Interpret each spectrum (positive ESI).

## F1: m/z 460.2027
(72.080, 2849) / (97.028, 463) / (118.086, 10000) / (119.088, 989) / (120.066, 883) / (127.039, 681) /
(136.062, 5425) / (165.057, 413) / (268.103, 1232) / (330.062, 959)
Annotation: Low-mass fragments fit 127.039 C6H7O3+, 120.066 C4H10NO3+, 118.086 C5H12NO2+, 72.080 C4H10N+. Formula: undetermined. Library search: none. tR 0.3 min.

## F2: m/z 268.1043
(114.054, 368) / (136.062, 10000) (C5H6N5+) / (137.064, 346) / (141.065, 300) / (152.082, 901) (C7H10N3O+) / (164.080, 378) /
(178.097, 272) / (206.092, 1207) / (224.103, 1201) / (252.099, 740)
Annotation: Tentatively Adenosine, Nc1ncnc2c1ncn2C1OC(CO)C(O)C1O (C10H13N5O4, [M+H]+). Class: Purine nucleosides. tR 0.4 min.
Chance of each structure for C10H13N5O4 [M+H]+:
  Adenosine, Nc1ncnc2c1ncn2C1OC(CO)C(O)C1O: 0.69
  not listed: 0.31

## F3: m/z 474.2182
(86.096, 4885) (C5H12N+) / (87.100, 609) / (130.050, 1201) (C5H8NO3+) / (132.102, 10000) (C6H14NO2+) / (133.061, 3677) / (133.106, 458) /
(134.045, 1462) (C4H8NO4+) / (136.062, 502) / (145.049, 473) (C6H9O4+) / (212.103, 1671) (C11H16O4+•)
Annotation: Best ion formula, uncertain: C18H36NO13+. This ion alone may not settle the call. tR 0.4 min.

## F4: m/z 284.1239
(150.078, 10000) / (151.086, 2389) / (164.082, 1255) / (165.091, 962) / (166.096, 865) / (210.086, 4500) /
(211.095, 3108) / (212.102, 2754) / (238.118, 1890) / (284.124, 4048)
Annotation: Mass differences fit CH2O2 to 238.118. Low-mass fragments fit 165.091 C10H13O2+, 150.078 C6H8N5+. Formula: undetermined. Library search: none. tR 0.5 min.

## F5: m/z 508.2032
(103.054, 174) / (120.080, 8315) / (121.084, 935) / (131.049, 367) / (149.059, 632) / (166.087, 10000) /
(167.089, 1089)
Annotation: Low-mass fragments fit 166.087 C9H12NO2+, 120.080 C8H10N+. Possible markers: 120.080 (phenylalanine immonium). Formula: undetermined. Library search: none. tR 0.5 min.

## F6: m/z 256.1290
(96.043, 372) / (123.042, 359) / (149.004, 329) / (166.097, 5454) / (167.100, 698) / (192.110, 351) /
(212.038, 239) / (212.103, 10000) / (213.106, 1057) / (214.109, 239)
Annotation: Low-mass fragments fit 166.097 C8H12N3O+. Ranked ion formulas (unconfirmed): C11H18N3O4+ (score 0.49, explains 62%). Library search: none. tR 0.6 min.

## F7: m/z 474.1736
(132.044, 542) (C8H6NO+) / (259.118, 631) / (284.116, 656) / (302.123, 1207) (C13H20NO7+) / (327.087, 364) / (327.121, 2659) /
(328.129, 737) / (345.130, 10000) (C15H17N6O4+) / (346.134, 2159) / (347.131, 326)
Annotation: [M+H]+ of C20H23N7O7; probably Folinic acid, Nc1nc(=O)c2c([nH]1)NCC(CNc1ccc(C(=O)NC(CCC(=O)O)C(=O)O)cc1)N2C=O or a near isomer. Class: Carboxylic acids and derivatives. tR 2.2 min.
Chance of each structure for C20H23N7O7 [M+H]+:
  Folinic acid, Nc1nc(=O)c2c([nH]1)NCC(CNc1ccc(C(=O)NC(CCC(=O)O)C(=O)O)cc1)N2C=O: 0.37
  CN1C(=O)c2nc(N)nc(=O)n2CC1CNc1ccc(C(=O)NC(CCC(=O)O)C(=O)O)cc1: 0.05
  10-Formyltetrahydrofolate, Nc1nc2c(c(=O)[nH]1)NC(CN(C=O)c1ccc(C(=O)NC(CCC(=O)O)C(=O)O)cc1)CN2: 0.03
  not listed: 0.55

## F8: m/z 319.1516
(132.044, 1039) (C8H6NO+) / (150.054, 1393) (C8H8NO2+) / (231.077, 3291) (C12H11N2O3+ (C2H8N4 lost)) / (259.118, 3696) (C13H15N4O2+ (CH4N2O lost)) / (277.129, 10000) (C13H17N4O3+ (CH2N2 lost)) / (278.134, 2021) /
(284.115, 1510) / (302.124, 2542) (C14H16N5O3+ (NH3 lost)) / (303.130, 624) / (319.153, 1104) (C14H19N6O3+ (precursor))
Annotation: Best ion formula, uncertain: C14H19N6O3+. tR 3.0 min.

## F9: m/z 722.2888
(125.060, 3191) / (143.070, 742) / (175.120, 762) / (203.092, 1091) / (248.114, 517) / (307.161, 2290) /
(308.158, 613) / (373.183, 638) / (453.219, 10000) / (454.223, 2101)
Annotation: Low-mass fragments fit 143.070 C7H11O3+, 125.060 C7H9O2+. Formula: undetermined. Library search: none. tR 3.0 min.

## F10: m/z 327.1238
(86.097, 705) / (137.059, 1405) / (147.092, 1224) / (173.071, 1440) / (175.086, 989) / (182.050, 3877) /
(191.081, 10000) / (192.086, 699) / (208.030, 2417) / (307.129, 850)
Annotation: Low-mass fragments fit 147.092 C9H11N2+. Formula: undetermined. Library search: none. tR 3.2 min.

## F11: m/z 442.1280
(129.066, 1628) (C5H9N2O2+) / (130.049, 10000) (C5H8NO3+) / (131.051, 2566) / (149.006, 9106) (C8H5OS+) / (167.016, 3447) (C8H7O2S+) / (167.052, 1825) (C9H11OS+) /
(193.032, 5830) (C10H9O2S+) / (195.047, 4851) (C10H11O2S+) / (296.058, 2162) (C13H14NO5S+) / (367.095, 2008) (C16H19N2O6S+ (C2H5NO2 lost))
Annotation: Ion C18H24N3O8S+, likely [M+H]+ of C18H23N3O8S; structure open. Class: Carboxylic acids and derivatives. tR 3.2 min.
Chance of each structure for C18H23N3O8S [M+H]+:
  NC(CCC(=O)NC(CSC=Cc1ccc(O)c(O)c1)C(=O)NCC(=O)O)C(=O)O: 0.50
  C=Cc1ccc(O)c(O)c1SCC(NC(=O)CCC(N)C(=O)O)C(=O)NCC(=O)O: 0.04
  not listed: 0.46

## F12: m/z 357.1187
(105.034, 361) / (149.060, 1649) (C9H9O2+) / (156.080, 977) / (167.071, 1091) (C9H11O3+) / (168.075, 313) / (177.055, 7275) (C10H9O3+) /
(178.057, 717) / (195.065, 10000) (C10H11O4+) / (196.069, 1100) / (229.097, 403)
Annotation: Tentatively Gentiopicroside, C=CC1C2=CCOC(=O)C2=COC1OC1OC(CO)C(O)C(O)C1O or a related isomer (C16H20O9, [M+H]+). Class: Organooxygen compounds. tR 3.3 min.
Chance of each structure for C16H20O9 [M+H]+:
  Gentiopicroside, C=CC1C2=CCOC(=O)C2=COC1OC1OC(CO)C(O)C(O)C1O: 0.48
  not listed: 0.52

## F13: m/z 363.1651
(109.029, 543) (C6H5O2+) / (109.100, 3086) (C8H13+) / (125.059, 573) (C7H9O2+) / (137.096, 10000) (C9H13O+) / (138.099, 1449) / (155.106, 1389) (C9H15O2+) /
(165.092, 4246) / (183.101, 890) (C10H15O3+) / (239.116, 1086) / (327.148, 523)
Annotation: Best ion formula, uncertain: C16H27O9+. This spectrum alone may not be enough to confirm it. tR 3.3 min.

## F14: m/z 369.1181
(117.033, 854) (C8H5O+) / (145.028, 5200) (C9H5O2+) / (146.033, 289) / (149.059, 1061) (C9H9O2+) / (150.067, 215) / (177.054, 10000) (C10H9O3+) /
(178.057, 1034)
Annotation: Tentatively 3-O-Feruloylquinic acid, COc1cc(C=CC(=O)OC2CC(O)(C(=O)O)CC(O)C2O)ccc1O (C17H20O9, [M+H]+). Class: Organooxygen compounds. tR 3.3 min.
Chance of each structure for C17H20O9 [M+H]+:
  3-O-Feruloylquinic acid, COc1cc(C=CC(=O)OC2CC(O)(C(=O)O)CC(O)C2O)ccc1O: 0.68
  COc1ccc(C=CC(=O)OC2CC(O)(C(=O)O)CC(O)C2O)cc1O: 0.08
  4-Feruloylquinic acid, COc1cc(C=CC(=O)OC2C(O)CC(O)(C(=O)O)CC2O)ccc1O: 0.04
  not listed: 0.20

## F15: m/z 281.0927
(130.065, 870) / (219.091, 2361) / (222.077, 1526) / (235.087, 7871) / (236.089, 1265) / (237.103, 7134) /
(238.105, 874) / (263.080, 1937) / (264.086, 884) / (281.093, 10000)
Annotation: Mass differences fit CO2 to 237.103, CH2O2 to 235.087. Ranked ion formulas (unconfirmed): C16H13N2O3+ (score 0.94, explains 47%). The first would be C16H12N2O3 as [M+H]+. Assuming C16H13N2O3+: assigned ions: 237.103 C15H13N2O+, 235.087 C15H11N2O+, 219.091 C15H11N2+, 130.065 C9H8N+. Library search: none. tR 3.5 min.

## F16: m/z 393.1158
(185.041, 1072) / (204.012, 677) / (231.062, 6416) (C11H12NaO4+) / (232.067, 860) / (249.069, 539) / (259.083, 682) /
(393.116, 10000) (C17H22NaO9+ (precursor))
Annotation: Ion C17H22NaO9+, likely [M+Na]+ of C17H22O9; structure open. This scan alone may not settle the call. tR 3.5 min.
Chance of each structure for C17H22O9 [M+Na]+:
  O=C(O)CC(=O)OCC1OC(OCCc2ccccc2)C(O)C(O)C1O (in silico): 0.15
  not listed: 0.85

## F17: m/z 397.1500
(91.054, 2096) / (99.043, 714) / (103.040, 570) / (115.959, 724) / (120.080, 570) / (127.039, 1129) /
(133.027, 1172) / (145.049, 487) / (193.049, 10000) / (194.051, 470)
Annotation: Low-mass fragments fit 127.039 C6H7O3+, 91.054 C7H7+. Possible markers: 91.054 (benzyl or tropylium). Formula: undetermined. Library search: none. tR 3.7 min.

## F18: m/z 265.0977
(167.061, 558) / (185.072, 1477) / (205.072, 515) / (206.084, 9541) (C14H10N2+•) / (207.088, 2949) / (219.092, 2404) (C15H11N2+ (CH2O2 lost)) /
(235.088, 809) / (247.087, 3521) / (248.096, 1110) / (265.098, 10000) (C16H13N2O2+ (precursor))
Annotation: [M+H]+ of C16H12N2O2, probably Perlolyrine, OCc1ccc(-c2nccc3c2[nH]c2ccccc23)o1. tR 3.7 min.
Chance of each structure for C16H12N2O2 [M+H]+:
  Perlolyrine, OCc1ccc(-c2nccc3c2[nH]c2ccccc23)o1: 0.74
  not listed: 0.26

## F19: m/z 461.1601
(137.060, 8198) (C8H9O2+) / (161.060, 4031) (C10H9O2+) / (199.077, 2383) / (231.080, 2571) (C17H11O+) / (259.076, 3232) / (260.082, 3074) (C18H12O2+•) /
(263.107, 2610) (C18H15O2+) / (276.079, 1744) / (291.102, 10000) (C19H15O3+) / (292.107, 2487)
Annotation: Ion C27H25O7+, likely [M+H]+ of C27H24O7; structure open. tR 5.1 min.

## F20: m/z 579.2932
(95.085, 677) (C7H11+) / (98.984, 1216) (H4O4P+) / (109.101, 693) (C8H13+) / (123.116, 622) (C9H15+) / (155.010, 10000) (C3H8O5P+) / (184.073, 2627) (C9H12O4+•) /
(245.226, 1093) (C18H29+) / (263.236, 2781) (C18H31O+) / (337.273, 3516) (C21H37O3+) / (473.196, 2156)
Annotation: Best ion formula, uncertain: C27H48O11P+. Class: Glycerophospholipids. tR 6.4 min.

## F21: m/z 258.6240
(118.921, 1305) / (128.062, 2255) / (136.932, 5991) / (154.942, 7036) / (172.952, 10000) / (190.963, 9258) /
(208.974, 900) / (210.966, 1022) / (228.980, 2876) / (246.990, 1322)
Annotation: Likely inorganic or metal-containing ion. tR 6.5 min.

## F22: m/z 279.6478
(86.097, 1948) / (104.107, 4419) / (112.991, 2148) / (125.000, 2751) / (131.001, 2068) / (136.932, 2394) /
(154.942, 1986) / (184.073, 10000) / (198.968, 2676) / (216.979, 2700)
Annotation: Formula: undetermined. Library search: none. tR 6.5 min.

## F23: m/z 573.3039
(98.984, 519) (H4O4P+) / (155.010, 1416) (C3H8O5P+) / (173.022, 397) / (239.238, 439) / (261.035, 376) / (313.274, 10000) (C19H37O3+) /
(314.278, 2058) / (315.282, 257) / (335.075, 275) / (393.242, 177)
Annotation: Probably LPI 16:0, C25H49O12P, as [M+H]+. tR 6.6 min.

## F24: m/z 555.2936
(96.044, 500) / (122.060, 3059) / (125.000, 486) (C2H6O4P+) / (140.070, 5957) / (155.010, 1920) (C3H8O5P+) / (220.037, 10000) (C11H8O5+•) /
(221.040, 629) / (294.073, 613) / (337.274, 1509) (C21H37O3+) / (538.295, 527)
Annotation: Probably LPI 16:0, C25H49O12P, as [M+H-H2O]+. This scan alone may not settle the call. tR 6.6 min.

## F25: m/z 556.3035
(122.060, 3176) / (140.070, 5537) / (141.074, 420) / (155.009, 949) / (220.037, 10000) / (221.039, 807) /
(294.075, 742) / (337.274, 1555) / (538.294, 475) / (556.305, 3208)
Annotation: Low-mass fragments fit 140.070 C7H10NO2+, 122.060 C7H8NO+. Formula: undetermined. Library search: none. tR 6.6 min.

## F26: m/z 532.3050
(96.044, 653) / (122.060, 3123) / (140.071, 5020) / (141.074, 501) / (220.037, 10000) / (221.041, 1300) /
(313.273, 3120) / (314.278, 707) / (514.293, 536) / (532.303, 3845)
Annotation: Low-mass fragments fit 140.071 C7H10NO2+, 122.060 C7H8NO+, 96.044 C5H6NO+. Formula: undetermined. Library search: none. tR 6.8 min.

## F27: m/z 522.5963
(270.315, 211) (C18H40N+) / (381.334, 116) / (522.599, 10000) (C36H76N+ (precursor))
Annotation: Best ion formula, uncertain: C36H76N+. This scan alone may not settle the call. tR 11.8 min.

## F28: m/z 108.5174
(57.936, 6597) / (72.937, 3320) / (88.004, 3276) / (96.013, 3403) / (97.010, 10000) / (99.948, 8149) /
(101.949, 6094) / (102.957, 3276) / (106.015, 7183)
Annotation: Likely inorganic or metal-containing ion. This scan alone may not settle the call. tR 12.3 min.

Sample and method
Source given for the study: food metagenome
Acquired on: maXis
Preparation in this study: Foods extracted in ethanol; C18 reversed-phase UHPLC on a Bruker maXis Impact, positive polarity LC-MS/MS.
Run details: extract: ethanol; dose: 10x dilution; material: food; method: C18 RP-UHPLC, positive mode, maXis Impact
Study: FOOD Project - Plate 1
